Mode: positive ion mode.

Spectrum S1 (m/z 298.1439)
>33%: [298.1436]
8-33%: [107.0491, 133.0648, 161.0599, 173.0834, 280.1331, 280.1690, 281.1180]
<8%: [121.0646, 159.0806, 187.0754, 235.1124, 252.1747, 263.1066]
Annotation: Likely formula C18H19NO3 ([M+H]+, ion C18H20NO3+). (p = 0.84). Retention time: 3.7 min.
Annotated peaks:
  107.0491 = C7H7O+
  121.0646 = C8H9O+
  133.0648 = C9H9O+
  159.0806 = C11H11O+
  161.0599 = C10H9O2+
  173.0834 = C11H11NO+•
  187.0754 = C12H11O2+
  235.1124 = C17H15O+ (loss of CH5NO2)
  263.1066 = C18H15O2+ (loss of H2O + NH3)
  280.1331 = C18H18NO2+ (loss of H2O)
  281.1180 = C18H17O3+ (loss of NH3)
  298.1436 = precursor

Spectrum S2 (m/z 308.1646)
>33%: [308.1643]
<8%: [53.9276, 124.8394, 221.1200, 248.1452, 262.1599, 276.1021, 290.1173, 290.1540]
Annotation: Best ion formula, uncertain: C20H22NO2+. Retention time: 3.8 min.

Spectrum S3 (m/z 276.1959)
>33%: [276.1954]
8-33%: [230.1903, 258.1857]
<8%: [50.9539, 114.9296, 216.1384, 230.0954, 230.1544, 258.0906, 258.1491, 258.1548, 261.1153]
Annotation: Likely formula C17H25NO2 ([M+H]+, ion C17H26NO2+). (p = 0.72). Retention time: 3.8 min.
Annotated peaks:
  216.1384 = C14H18NO+ (loss of C3H8O)
  230.1544 = C15H20NO+ (loss of C2H6O)
  230.1903 = C16H24N+ (loss of CH2O2)
  258.1857 = C17H24NO+ (loss of H2O)
  276.1954 = precursor

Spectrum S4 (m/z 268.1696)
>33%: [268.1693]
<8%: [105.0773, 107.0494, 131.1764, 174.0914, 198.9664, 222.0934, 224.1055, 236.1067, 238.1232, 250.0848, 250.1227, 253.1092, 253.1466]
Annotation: Best ion formula, uncertain: C18H22NO+. Retention time: 3.8 min.

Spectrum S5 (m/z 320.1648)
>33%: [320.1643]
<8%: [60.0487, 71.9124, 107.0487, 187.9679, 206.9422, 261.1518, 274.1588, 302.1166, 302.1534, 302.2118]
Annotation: Best ion formula, uncertain: C21H22NO2+. (p = 0.82). Retention time: 3.9 min.
Annotated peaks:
  107.0487 = C7H7O+
  261.1518 = C19H19N+•
  274.1588 = C20H20N+ (loss of CH2O2)
  302.1534 = C21H20NO+ (loss of H2O)
  320.1643 = precursor

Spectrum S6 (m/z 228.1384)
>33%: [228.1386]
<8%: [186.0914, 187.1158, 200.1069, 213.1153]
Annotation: The ion is C15H18NO+. (p = 0.99). Retention time: 3.9 min.
Annotated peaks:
  186.0914 = C12H12NO+ (loss of C3H6)
  200.1069 = C13H14NO+ (loss of C2H4)
  213.1153 = C14H15NO+•
  228.1386 = precursor

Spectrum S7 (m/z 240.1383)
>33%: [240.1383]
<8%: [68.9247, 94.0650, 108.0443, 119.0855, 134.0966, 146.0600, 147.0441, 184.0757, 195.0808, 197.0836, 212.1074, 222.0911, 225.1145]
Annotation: Best ion formula, uncertain: C16H18NO+. (p = 0.89). Retention time: 4.0 min.
Annotated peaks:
  94.0650 = C6H8N+
  108.0443 = C6H6NO+
  119.0855 = C9H11+
  134.0966 = C9H12N+
  146.0600 = C9H8NO+ (loss of C7H10)
  184.0757 = C12H10NO+ (loss of C4H8)
  195.0808 = C14H11O+ (loss of C2H7N)
  197.0836 = C13H11NO+•
  212.1074 = C14H14NO+ (loss of C2H4)
  225.1145 = C15H15NO+•
  240.1383 = precursor

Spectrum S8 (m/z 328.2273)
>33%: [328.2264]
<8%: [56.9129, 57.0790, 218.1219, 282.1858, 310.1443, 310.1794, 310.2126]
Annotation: Best ion formula, uncertain: C21H30NO2+. Retention time: 4.0 min.

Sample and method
Source given for the study: environmental samples
Acquired on: Q Exactive
Study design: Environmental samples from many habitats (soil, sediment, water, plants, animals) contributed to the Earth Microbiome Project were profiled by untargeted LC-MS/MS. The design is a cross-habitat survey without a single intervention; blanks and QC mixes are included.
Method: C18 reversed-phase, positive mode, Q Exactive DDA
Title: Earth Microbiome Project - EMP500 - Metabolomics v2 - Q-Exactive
